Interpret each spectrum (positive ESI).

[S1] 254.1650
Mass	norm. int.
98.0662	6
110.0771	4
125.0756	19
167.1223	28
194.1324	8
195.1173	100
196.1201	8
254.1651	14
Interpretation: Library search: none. Candidate ion formulas, none certain: C16H20N3+ (score 0.47, explains 33%). Elutes at 0.4 min.

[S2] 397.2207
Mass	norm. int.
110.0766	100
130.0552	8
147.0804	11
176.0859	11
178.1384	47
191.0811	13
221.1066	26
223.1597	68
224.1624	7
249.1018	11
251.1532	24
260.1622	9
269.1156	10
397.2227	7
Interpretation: Best ion formula, uncertain: C17H29N6O5+. Much of the strong signal is not assigned to this ion. Elutes at 0.6 min.

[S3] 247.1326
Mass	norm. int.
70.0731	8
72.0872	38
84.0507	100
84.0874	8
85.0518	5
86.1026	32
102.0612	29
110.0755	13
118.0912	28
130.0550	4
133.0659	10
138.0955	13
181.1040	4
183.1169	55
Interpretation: Best ion formula, uncertain: C15H19O3+. This spectrum alone may not be enough to confirm it. Much of the strong signal is not assigned to this ion. Elutes at 0.6 min.

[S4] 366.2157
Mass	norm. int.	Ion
86.1021	7
110.0765	100
116.0758	6
138.0704	8
156.0818	12	C11H10N+
166.0653	63	C12H8N+
176.0692	14
178.1383	23
190.1378	8
223.1587	19
234.1271	21
235.1233	28	C16H15N2+
251.1535	28
253.1321	12
Interpretation: Ion C17H28N5O4+, likely [M+H]+ of C17H27N5O4; structure open. A better scan would help confirm this. Elutes at 0.6 min.
Structure candidates for C17H27N5O4 [M+H]+, most likely first: CC(C)CC(N)C(=O)NC(Cc1cnc[nH]1)C(=O)N1CCCC1C(=O)O: 38%; CCC(C)C(N)C(=O)NC(Cc1cnc[nH]1)C(=O)N1CCCC1C(=O)O: 9%; none of these: 53%

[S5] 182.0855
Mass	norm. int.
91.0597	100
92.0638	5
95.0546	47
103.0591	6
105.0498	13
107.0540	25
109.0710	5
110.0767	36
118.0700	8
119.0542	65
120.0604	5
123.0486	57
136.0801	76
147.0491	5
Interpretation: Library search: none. No formula scored well. Mass differences fit CH2O2 to 136.0801, C2H5NO2 to 107.0540. Elutes at 0.7 min.

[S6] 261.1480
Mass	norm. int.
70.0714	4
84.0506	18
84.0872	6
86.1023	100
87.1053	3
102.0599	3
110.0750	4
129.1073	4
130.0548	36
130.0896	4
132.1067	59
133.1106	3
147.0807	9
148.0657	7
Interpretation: Best ion formula, uncertain: C11H21N2O5+. This spectrum alone may not be enough to confirm it. Much of the strong signal is not assigned to this ion. Elutes at 0.7 min.

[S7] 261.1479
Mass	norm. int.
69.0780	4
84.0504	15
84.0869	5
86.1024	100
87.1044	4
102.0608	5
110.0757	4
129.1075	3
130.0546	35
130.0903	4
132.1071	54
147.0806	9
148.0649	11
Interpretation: Best ion formula, uncertain: C11H21N2O5+. This spectrum alone may not be enough to confirm it. Much of the strong signal is not assigned to this ion. Elutes at 0.7 min.

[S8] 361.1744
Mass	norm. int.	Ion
72.0872	51
86.1026	46
127.0916	37
132.1064	37
136.0449	68
148.0651	49
169.1017	60
182.0490	44
185.0597	100	C12H9O2+
187.1115	63
203.0699	91	C12H11O3+
228.0535	89
245.0803	78
262.1070	49
Interpretation: Best ion formula, uncertain: C14H25N4O7+. Elutes at 0.7 min.
Structure candidates for C14H24N4O7 [M+H]+, most likely first: Val-Asn-Glu, CC(C)C(N)C(=O)NC(CC(N)=O)C(=O)NC(CCC(=O)O)C(=O)O: 28%; none of these: 72%

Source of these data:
Organism: Staphylococcus aureus
Mass spectrometer: maXis
Preparation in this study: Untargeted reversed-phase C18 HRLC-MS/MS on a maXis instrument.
Medium: RPMI
Method: RP-C18 untargeted LC-MS/MS, maXis
Project: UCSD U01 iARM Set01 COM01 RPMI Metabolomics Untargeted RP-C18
Keywords: UCSD U01
Accession: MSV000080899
